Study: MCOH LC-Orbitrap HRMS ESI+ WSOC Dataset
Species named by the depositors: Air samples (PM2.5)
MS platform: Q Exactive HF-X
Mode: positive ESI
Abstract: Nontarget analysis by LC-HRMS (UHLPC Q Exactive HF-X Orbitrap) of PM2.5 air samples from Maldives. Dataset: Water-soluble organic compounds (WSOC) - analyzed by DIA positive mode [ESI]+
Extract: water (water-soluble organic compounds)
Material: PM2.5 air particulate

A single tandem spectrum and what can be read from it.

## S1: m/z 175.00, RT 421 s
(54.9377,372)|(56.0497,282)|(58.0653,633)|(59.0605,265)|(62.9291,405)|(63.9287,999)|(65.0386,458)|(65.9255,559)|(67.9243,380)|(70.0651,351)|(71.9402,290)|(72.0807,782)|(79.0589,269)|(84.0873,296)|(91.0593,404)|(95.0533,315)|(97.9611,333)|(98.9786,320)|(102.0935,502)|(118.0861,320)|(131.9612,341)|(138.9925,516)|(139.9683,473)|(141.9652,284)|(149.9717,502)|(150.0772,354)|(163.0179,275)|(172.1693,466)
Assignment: Reads as inorganic or metal-containing ion. This scan alone may not settle the call.
